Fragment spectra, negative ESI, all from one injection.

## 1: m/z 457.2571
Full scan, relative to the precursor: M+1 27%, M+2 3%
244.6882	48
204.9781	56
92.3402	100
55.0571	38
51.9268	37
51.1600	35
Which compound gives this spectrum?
Ion formula probably C25H38NaO6-. This ion alone may not settle the call. Some main peaks are unassigned, so the spectrum may be mixed. Eluted at 5.6 min. Collision energy 60.

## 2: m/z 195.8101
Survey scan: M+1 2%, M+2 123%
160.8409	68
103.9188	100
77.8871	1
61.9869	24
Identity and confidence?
Likely inorganic or metal-containing ion. This scan alone may not settle the call. Eluted at 5.6 min. Collision energy 60.

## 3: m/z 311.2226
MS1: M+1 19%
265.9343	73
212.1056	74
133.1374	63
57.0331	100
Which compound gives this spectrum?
Ion formula probably C18H31O4-. Eluted at 5.6 min. Collision energy 60.

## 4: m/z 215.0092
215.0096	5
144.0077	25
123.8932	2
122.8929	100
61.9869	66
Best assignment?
Likely inorganic or metal-containing ion. The spectrum may be mixed. Eluted at 5.7 min. Collision energy 60.

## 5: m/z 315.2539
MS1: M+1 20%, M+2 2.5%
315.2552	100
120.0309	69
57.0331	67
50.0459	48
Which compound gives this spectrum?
Ion formula probably C18H35O4-. Some main peaks are unassigned, so the spectrum may be mixed. Eluted at 5.7 min. Collision energy 60.

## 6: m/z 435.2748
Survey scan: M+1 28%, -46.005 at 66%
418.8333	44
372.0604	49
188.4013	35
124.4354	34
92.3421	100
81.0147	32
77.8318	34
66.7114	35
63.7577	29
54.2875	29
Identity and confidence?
Ion formula C25H39O6-; adduct and structure open. This scan alone may not settle the call. Some main peaks are unassigned, so the spectrum may be mixed. Eluted at 5.8 min. Collision energy 60.

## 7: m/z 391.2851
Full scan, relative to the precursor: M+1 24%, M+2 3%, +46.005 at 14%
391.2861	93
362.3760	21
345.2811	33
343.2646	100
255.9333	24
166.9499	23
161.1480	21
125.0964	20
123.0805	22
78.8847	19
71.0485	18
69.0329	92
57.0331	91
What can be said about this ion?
Ion formula C24H39O4-; adduct and structure open. Some main peaks are unassigned, so the spectrum may be mixed. Eluted at 5.8 min. Collision energy 60.

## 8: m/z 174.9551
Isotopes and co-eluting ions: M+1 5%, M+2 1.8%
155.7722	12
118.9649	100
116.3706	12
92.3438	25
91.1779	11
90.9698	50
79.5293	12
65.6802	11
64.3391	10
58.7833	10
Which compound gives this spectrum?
Likely inorganic or metal-containing ion. This scan alone may not settle the call. Eluted at 5.8 min. Collision energy 60.

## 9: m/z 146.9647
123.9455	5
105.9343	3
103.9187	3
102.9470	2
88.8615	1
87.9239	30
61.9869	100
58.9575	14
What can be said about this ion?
Likely inorganic or metal-containing ion. This scan alone may not settle the call. The spectrum may be mixed. Eluted at 5.8 min. Collision energy 60.

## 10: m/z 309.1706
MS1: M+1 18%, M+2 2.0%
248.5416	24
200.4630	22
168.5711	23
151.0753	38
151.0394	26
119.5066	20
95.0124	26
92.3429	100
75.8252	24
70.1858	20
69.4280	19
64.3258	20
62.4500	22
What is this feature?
Ion formula probably C17H25O5-. This scan alone may not settle the call. Some main peaks are unassigned, so the spectrum may be mixed. Eluted at 5.8 min. Collision energy 60.

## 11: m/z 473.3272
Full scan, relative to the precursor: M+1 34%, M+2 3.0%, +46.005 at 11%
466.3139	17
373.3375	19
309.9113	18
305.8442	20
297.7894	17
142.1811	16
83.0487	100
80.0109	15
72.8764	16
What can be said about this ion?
Ion formula probably C29H45O5-. Some main peaks are unassigned, so the spectrum may be mixed. Eluted at 5.8 min. Collision energy 60.

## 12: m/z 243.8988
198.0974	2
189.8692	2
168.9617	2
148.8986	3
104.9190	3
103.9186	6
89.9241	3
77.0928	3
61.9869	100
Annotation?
Likely inorganic or metal-containing ion. This scan alone may not settle the call. Eluted at 5.8 min. Collision energy 60.

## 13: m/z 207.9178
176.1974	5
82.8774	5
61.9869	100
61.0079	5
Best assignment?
Likely inorganic or metal-containing ion. Eluted at 5.9 min. Collision energy 60.

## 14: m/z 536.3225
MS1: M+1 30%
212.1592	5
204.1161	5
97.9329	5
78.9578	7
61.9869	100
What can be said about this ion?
Ion formula probably C29H46NO8-. This scan alone may not settle the call. Eluted at 5.9 min. Collision energy 60.

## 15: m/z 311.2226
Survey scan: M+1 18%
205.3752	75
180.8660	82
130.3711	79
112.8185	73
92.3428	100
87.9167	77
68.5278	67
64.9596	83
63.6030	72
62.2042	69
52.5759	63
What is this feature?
Ion formula probably C18H31O4-. Some main peaks are unassigned, so the spectrum may be mixed. Eluted at 6.0 min. Collision energy 60.

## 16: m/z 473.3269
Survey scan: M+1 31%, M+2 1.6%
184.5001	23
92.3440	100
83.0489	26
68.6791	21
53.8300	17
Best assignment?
Ion formula probably C29H45O5-. This scan alone may not settle the call. Some main peaks are unassigned, so the spectrum may be mixed. Eluted at 6.0 min. Collision energy 60.

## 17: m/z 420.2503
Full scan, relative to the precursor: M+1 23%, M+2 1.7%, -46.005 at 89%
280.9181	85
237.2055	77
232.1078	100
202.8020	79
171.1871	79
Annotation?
Ion formula probably C22H34N3O5-. This scan alone may not settle the call. Eluted at 6.0 min. Collision energy 60.

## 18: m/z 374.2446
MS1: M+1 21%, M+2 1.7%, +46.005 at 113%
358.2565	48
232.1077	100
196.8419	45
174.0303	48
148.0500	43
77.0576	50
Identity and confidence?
Ion formula probably C21H32N3O3-. This ion alone may not settle the call. Some main peaks are unassigned, so the spectrum may be mixed. Eluted at 6.0 min. Collision energy 60.

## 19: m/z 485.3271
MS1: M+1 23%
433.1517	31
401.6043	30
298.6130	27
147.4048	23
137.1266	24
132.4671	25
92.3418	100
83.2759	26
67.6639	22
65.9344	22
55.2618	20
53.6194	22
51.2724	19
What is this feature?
Ion formula probably C30H45O5-. Some main peaks are unassigned, so the spectrum may be mixed. Eluted at 6.0 min. Collision energy 60.

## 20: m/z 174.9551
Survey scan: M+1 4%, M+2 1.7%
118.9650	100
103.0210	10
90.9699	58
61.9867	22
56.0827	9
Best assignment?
Likely inorganic or metal-containing ion. Eluted at 6.1 min. Collision energy 60.

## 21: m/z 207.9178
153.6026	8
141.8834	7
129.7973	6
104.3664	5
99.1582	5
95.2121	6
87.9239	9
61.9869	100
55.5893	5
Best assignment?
Likely inorganic or metal-containing ion. This scan alone may not settle the call. Eluted at 6.1 min. Collision energy 60.

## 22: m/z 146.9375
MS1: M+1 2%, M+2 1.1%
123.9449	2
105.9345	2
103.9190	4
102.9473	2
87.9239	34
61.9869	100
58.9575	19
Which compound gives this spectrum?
Likely inorganic or metal-containing ion. Eluted at 6.1 min. Collision energy 60.

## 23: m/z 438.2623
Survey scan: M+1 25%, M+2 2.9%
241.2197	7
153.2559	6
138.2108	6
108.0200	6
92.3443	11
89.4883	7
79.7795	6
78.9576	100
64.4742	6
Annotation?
Ion formula probably C20H41NO7P-. Eluted at 6.1 min. Collision energy 60.

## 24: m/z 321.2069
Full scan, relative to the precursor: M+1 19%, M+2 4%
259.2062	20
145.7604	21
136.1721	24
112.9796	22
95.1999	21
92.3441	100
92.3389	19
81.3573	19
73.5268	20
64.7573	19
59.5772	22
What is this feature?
Ion formula probably C19H29O4-. This scan alone may not settle the call. Some main peaks are unassigned, so the spectrum may be mixed. Eluted at 6.1 min. Collision energy 60.

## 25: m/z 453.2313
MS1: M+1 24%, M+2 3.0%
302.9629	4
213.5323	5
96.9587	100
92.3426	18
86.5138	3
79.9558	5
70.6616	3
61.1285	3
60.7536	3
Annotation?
Ion formula probably C24H37O6S-. This scan alone may not settle the call. Eluted at 6.1 min. Collision energy 60.

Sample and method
Mass spectrometer: Thermo Q Exactive Orbitrap
Run type: pooled QC
Sample: material: Feces; chromatography: Reversed phase; ACQUITY UPLC HSS T3 (100 x 2.1mm, 1.8um); duration: 2 weeks
Data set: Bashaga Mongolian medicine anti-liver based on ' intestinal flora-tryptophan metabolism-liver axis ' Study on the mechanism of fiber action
